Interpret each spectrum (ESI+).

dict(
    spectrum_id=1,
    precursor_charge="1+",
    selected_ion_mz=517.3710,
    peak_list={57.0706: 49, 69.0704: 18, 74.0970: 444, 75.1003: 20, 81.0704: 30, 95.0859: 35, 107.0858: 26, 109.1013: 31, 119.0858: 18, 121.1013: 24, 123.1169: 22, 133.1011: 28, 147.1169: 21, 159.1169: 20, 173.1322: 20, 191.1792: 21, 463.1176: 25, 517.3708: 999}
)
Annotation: Tentative composition C26H54NaO8+. This ion alone may not settle the call. RT = 578 s

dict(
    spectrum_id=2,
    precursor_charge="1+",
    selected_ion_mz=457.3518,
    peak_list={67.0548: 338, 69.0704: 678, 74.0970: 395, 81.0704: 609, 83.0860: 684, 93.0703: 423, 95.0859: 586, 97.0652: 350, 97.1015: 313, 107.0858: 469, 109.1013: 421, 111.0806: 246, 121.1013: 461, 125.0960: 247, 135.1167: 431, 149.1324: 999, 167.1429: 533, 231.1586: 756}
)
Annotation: Tentative composition C26H49O6+. RT = 602 s.
Peaks: 67.0548 = C5H7+; 69.0704 = C5H9+; 81.0704 = C6H9+; 83.0860 = C6H11+; 93.0703 = C7H9+; 95.0859 = C7H11+; 97.0652 = C6H9O+; 97.1015 = C7H13+; 107.0858 = C8H11+; 109.1013 = C8H13+; 111.0806 = C7H11O+; 125.0960 = C8H13O+; 149.1324 = C11H17+; 167.1429 = C11H19O+; 231.1586 = C12H23O4+

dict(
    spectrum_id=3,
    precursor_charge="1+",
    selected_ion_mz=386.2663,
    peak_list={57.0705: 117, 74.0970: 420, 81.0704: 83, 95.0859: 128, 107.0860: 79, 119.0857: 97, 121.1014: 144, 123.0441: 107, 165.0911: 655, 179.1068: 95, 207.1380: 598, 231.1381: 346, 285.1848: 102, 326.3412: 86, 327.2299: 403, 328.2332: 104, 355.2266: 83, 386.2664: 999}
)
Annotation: Low-mass fragments fit 123.0441 C7H7O2+, 119.0857 C9H11+, 107.0860 C8H11+, 95.0859 C7H11+, 81.0704 C6H9+. No confident formula. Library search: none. RT = 563 s

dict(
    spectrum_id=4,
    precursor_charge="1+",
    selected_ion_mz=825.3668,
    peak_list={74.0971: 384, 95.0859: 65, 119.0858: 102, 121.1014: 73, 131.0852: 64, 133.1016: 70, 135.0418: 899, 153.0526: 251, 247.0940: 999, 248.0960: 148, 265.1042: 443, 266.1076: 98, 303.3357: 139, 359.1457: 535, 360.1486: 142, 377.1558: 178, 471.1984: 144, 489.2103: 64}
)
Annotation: Low-mass fragments fit 131.0852 C10H11+, 119.0858 C9H11+, 95.0859 C7H11+. No confident formula. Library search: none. RT = 578 s

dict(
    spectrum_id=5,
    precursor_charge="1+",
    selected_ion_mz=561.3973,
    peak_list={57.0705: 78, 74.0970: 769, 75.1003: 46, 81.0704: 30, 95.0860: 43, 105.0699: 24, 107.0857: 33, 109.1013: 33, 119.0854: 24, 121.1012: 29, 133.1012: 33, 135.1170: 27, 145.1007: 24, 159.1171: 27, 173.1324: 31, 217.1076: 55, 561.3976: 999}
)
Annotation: Tentative composition C28H58NaO9+. This ion alone may not settle the call. RT = 571 s

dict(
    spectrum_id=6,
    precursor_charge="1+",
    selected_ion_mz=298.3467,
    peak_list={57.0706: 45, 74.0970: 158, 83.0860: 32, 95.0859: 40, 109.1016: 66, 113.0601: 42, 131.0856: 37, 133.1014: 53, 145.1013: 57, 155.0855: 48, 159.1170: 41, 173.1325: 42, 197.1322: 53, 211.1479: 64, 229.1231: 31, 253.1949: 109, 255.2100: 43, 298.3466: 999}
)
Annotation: Ion formula C20H44N+; adduct and structure open. RT = 613 s

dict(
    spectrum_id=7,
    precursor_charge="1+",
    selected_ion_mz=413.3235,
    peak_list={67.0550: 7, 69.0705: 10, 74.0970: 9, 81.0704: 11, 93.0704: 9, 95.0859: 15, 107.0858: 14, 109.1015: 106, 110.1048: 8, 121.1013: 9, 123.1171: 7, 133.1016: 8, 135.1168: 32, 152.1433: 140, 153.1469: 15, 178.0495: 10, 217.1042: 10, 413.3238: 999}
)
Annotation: Ion formula C22H46NaO5+; adduct and structure open. This ion alone may not settle the call. RT = 609 s

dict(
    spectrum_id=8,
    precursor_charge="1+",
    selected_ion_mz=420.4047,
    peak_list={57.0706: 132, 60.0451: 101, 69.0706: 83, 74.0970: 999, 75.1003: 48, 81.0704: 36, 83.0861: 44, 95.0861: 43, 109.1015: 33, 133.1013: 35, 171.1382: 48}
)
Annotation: Tentative composition C24H54NO4+. The call may need more than this one scan. RT = 611 s.
Peaks: 57.0706 = C4H9+; 69.0706 = C5H9+; 83.0861 = C6H11+; 95.0861 = C7H11+; 171.1382 = C10H19O2+

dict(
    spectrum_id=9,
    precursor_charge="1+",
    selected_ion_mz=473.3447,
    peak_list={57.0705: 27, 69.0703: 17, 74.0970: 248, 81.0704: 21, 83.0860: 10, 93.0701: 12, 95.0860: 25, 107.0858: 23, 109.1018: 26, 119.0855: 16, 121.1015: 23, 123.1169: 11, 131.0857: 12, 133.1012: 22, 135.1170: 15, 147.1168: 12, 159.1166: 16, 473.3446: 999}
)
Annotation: Low-mass fragments fit 159.1166 C12H15+, 119.0855 C9H11+, 109.1018 C8H13+, 107.0858 C8H11+, 95.0860 C7H11+, 81.0704 C6H9+, 69.0703 C5H9+. No confident formula. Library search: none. RT = 573 s

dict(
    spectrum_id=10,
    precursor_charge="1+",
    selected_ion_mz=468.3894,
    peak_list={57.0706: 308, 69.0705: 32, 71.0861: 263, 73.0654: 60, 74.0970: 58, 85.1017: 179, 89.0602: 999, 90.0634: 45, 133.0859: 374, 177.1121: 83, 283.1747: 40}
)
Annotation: [M+NH4]+ of C24H50O7; a weak lead is Hexaethylene glycol monododecyl ether, CCCCCCCCCCCCOCCOCCOCCOCCOCCOCCO or something close to it. RT = 579 s.
Possible structures for C24H50O7 [M+NH4]+ (probability): Hexaethylene glycol monododecyl ether, CCCCCCCCCCCCOCCOCCOCCOCCOCCOCCO 0.55; not listed 0.45
Peaks: 57.0706 = C4H9+; 71.0861 = C5H11+; 73.0654 = C4H9O+; 85.1017 = C6H13+

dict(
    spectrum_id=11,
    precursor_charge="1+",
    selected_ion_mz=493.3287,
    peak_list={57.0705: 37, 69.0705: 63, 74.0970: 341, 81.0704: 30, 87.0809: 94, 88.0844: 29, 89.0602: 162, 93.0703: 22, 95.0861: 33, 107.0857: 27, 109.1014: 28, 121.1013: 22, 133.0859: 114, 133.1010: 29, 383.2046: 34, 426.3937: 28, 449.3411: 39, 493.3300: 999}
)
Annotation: Likely formula C30H46O4 ([M+Na]+, ion C30H46NaO4+). RT = 571 s.
Peaks: 57.0705 = C4H9+; 69.0705 = C5H9+; 81.0704 = C6H9+; 87.0809 = C5H11O+; 93.0703 = C7H9+; 95.0861 = C7H11+; 107.0857 = C8H11+; 109.1014 = C8H13+; 493.3300 = C30H46NaO4+ (precursor)

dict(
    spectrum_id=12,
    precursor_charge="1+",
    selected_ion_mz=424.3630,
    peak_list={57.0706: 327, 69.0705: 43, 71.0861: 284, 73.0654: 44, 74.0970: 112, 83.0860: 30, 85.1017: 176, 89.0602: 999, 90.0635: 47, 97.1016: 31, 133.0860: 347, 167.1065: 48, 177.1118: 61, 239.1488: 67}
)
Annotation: [M+NH4]+ of C22H46O6; a weak lead is Laureth-5, CCCCCCCCCCCCOCCOCCOCCOCCOCCO or something close to it. Class: Organooxygen compounds. RT = 581 s.
Possible structures for C22H46O6 [M+NH4]+ (probability): Laureth-5, CCCCCCCCCCCCOCCOCCOCCOCCOCCO 0.68; CCCCCC(C)CCCCCOCCOCCOCCOCCOCCO 0.07; CCCCCCCCC(C)CCOCCOCCOCCOCCOCCO 0.06; CCCCCCC(C)CCCCOCCOCCOCCOCCOCCO 0.03; not listed 0.16
Peaks: 57.0706 = C4H9+; 69.0705 = C5H9+; 71.0861 = C5H11+; 73.0654 = C4H9O+; 85.1017 = C6H13+; 167.1065 = C10H15O2+; 239.1488 = C10H23O6+ loss of C12H27N

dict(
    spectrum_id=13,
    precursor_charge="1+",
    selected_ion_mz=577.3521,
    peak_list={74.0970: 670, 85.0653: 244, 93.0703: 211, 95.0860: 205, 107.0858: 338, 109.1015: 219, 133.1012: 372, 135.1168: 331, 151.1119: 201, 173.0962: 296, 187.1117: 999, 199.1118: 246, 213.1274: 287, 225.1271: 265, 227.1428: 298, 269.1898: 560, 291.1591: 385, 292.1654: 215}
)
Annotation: Low-mass fragments fit 151.1119 C10H15O+, 109.1015 C8H13+, 107.0858 C8H11+, 95.0860 C7H11+, 93.0703 C7H9+, 85.0653 C5H9O+. No confident formula. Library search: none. RT = 597 s

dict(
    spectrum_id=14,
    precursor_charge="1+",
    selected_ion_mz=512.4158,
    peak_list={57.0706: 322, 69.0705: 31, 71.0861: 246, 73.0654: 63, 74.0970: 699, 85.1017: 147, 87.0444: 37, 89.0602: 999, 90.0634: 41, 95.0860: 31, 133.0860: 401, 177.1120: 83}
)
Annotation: Tentative composition C26H58NO8+. Class: Organooxygen compounds. RT = 578 s.
Peaks: 57.0706 = C4H9+; 71.0861 = C5H11+; 73.0654 = C4H9O+; 85.1017 = C6H13+; 89.0602 = C4H9O2+; 177.1120 = C8H17O4+

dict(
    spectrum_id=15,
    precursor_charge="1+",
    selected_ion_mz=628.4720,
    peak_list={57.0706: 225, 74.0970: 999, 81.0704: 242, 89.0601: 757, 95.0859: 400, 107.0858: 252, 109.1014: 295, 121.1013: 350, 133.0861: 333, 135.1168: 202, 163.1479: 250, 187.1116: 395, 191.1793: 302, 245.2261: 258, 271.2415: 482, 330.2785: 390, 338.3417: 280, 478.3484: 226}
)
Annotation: Tentative composition C42H62NO3+. This ion alone may not settle the call. RT = 606 s.
Peaks: 57.0706 = C4H9+; 74.0970 = C4H12N+; 81.0704 = C6H9+; 95.0859 = C7H11+; 107.0858 = C8H11+; 109.1014 = C8H13+; 163.1479 = C12H19+; 187.1116 = C13H15O+; 191.1793 = C14H23+; 245.2261 = C18H29+; 271.2415 = C20H31+; 330.2785 = C22H36NO+; 338.3417 = C22H44NO+

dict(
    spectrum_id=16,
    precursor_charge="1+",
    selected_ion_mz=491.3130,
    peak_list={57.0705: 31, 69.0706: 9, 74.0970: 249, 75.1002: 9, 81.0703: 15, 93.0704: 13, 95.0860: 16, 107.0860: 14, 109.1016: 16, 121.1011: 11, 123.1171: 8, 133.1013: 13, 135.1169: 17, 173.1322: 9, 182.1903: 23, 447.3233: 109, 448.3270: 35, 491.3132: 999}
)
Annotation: Likely formula C30H44O4 ([M+Na]+, ion C30H44NaO4+). RT = 603 s

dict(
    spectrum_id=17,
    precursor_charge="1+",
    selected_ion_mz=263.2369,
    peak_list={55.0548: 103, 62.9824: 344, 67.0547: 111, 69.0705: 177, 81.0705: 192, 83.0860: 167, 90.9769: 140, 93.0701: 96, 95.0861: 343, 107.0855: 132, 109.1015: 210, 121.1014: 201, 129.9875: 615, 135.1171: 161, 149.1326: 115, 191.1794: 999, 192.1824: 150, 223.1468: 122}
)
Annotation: Tentative composition C18H31O+. This ion alone may not settle the call. RT = 611 s.
Peaks: 55.0548 = C4H7+; 67.0547 = C5H7+ loss of C13H24O; 69.0705 = C5H9+ loss of C13H22O; 81.0705 = C6H9+ loss of C12H22O; 83.0860 = C6H11+ loss of C12H20O; 93.0701 = C7H9+ loss of C11H22O; 95.0861 = C7H11+ loss of C11H20O; 107.0855 = C8H11+ loss of C10H20O; 109.1015 = C8H13+ loss of C10H18O; 149.1326 = C11H17+ loss of C7H14O; 191.1794 = C14H23+ loss of C4H8O

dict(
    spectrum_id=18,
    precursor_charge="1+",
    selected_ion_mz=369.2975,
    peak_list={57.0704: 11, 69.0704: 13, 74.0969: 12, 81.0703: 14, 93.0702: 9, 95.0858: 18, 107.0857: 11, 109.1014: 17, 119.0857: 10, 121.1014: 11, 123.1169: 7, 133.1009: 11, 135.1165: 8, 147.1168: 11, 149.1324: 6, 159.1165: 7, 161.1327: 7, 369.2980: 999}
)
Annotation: Tentative composition C20H42NaO4+. This ion alone may not settle the call. RT = 611 s.
Peaks: 57.0704 = C4H9+; 69.0704 = C5H9+; 81.0703 = C6H9+; 93.0702 = C7H9+; 95.0858 = C7H11+; 107.0857 = C8H11+; 109.1014 = C8H13+; 119.0857 = C9H11+; 123.1169 = C9H15+; 147.1168 = C11H15+; 149.1324 = C11H17+; 161.1327 = C12H17+; 369.2980 = C20H42NaO4+ (precursor)

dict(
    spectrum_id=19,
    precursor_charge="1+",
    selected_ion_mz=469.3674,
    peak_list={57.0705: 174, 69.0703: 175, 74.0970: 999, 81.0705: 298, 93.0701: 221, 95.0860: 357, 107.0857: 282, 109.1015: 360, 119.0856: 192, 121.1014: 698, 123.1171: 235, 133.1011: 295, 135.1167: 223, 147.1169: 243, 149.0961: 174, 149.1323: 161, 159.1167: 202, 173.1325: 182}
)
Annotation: Ion formula C31H49O3+; adduct and structure open. RT = 571 s.
Peaks: 57.0705 = C4H9+; 69.0703 = C5H9+; 81.0705 = C6H9+; 93.0701 = C7H9+; 95.0860 = C7H11+; 107.0857 = C8H11+; 109.1015 = C8H13+; 119.0856 = C9H11+; 123.1171 = C9H15+; 147.1169 = C11H15+; 149.0961 = C10H13O+; 149.1323 = C11H17+; 159.1167 = C12H15+; 173.1325 = C13H17+

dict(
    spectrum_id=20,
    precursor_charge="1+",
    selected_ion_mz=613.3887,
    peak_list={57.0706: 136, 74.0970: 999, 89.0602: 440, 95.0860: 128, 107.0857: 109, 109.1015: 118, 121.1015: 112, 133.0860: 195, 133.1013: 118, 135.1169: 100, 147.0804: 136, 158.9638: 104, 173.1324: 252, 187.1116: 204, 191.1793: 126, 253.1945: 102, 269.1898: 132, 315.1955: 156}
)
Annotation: Low-mass fragments fit 173.1324 C13H17+, 147.0804 C10H11O+, 109.1015 C8H13+, 107.0857 C8H11+, 95.0860 C7H11+, 89.0602 C4H9O2+. Commonly read as 89.0602 (polyethylene glycol unit), though other structures fit. No confident formula. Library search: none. RT = 610 s

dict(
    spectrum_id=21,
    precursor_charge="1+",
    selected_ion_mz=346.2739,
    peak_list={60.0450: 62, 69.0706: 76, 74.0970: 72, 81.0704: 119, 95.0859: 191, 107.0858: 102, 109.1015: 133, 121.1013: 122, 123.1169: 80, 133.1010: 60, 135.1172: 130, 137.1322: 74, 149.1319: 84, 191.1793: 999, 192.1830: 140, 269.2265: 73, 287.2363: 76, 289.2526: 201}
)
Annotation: Tentative composition C22H36NO2+. RT = 564 s.
Peaks: 60.0450 = C2H6NO+; 69.0706 = C5H9+; 74.0970 = C4H12N+; 81.0704 = C6H9+; 95.0859 = C7H11+; 107.0858 = C8H11+; 109.1015 = C8H13+; 123.1169 = C9H15+; 137.1322 = C10H17+; 149.1319 = C11H17+ loss of C11H19NO2; 191.1793 = C14H23+ loss of C8H13NO2; 269.2265 = C20H29+ loss of C2H7NO2; 287.2363 = C20H31O+ loss of C2H5NO; 289.2526 = C20H33O+ loss of C2H3NO

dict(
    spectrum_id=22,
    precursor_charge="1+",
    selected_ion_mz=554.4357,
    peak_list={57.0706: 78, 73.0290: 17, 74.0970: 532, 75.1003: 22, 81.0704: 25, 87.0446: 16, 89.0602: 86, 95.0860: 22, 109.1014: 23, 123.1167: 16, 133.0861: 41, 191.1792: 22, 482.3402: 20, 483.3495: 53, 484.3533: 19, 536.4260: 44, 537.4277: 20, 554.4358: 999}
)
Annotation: Low-mass fragments fit 89.0602 C4H9O2+. Commonly read as 89.0602 (polyethylene glycol unit), though other structures fit. No confident formula. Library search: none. RT = 613 s

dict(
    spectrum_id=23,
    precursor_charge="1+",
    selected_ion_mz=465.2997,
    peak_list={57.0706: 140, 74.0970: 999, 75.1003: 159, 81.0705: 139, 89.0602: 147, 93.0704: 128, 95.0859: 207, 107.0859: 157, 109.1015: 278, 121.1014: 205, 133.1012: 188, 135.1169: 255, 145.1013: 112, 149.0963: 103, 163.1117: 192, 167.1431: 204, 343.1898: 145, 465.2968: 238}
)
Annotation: Low-mass fragments fit 167.1431 C11H19O+, 163.1117 C11H15O+, 149.0963 C10H13O+, 145.1013 C11H13+, 109.1015 C8H13+, 107.0859 C8H11+, 95.0859 C7H11+, 93.0704 C7H9+, 89.0602 C4H9O2+. No confident formula. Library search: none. RT = 608 s

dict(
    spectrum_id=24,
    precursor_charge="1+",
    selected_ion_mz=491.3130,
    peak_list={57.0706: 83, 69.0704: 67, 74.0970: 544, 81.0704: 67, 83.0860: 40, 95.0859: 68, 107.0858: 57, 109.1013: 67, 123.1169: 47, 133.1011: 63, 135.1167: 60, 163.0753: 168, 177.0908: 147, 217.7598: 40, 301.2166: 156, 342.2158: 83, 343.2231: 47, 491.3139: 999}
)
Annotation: Likely formula C30H44O4 ([M+Na]+, ion C30H44NaO4+). This scan alone may not settle the call. RT = 609 s.
Peaks: 57.0706 = C4H9+; 69.0704 = C5H9+; 81.0704 = C6H9+; 83.0860 = C6H11+; 95.0859 = C7H11+; 107.0858 = C8H11+; 109.1013 = C8H13+; 123.1169 = C9H15+; 163.0753 = C10H11O2+; 177.0908 = C11H13O2+; 301.2166 = C20H29O2+ loss of C10H15NaO2; 491.3139 = C30H44NaO4+ (precursor)

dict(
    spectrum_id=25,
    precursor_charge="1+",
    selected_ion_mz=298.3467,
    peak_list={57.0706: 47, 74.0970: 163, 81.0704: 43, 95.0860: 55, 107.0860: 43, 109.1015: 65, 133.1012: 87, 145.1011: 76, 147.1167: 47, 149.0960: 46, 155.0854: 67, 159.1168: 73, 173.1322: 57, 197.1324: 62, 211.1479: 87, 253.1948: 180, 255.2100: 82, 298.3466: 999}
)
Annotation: Ion formula C20H44N+; adduct and structure open. RT = 607 s

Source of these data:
Source given for the study: environmental samples
MS platform: Q Exactive HF
Preparation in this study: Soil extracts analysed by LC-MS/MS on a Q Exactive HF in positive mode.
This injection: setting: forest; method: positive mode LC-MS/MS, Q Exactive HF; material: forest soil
Study: Tuebingen Forest Soil Meta-Metabolome
Repository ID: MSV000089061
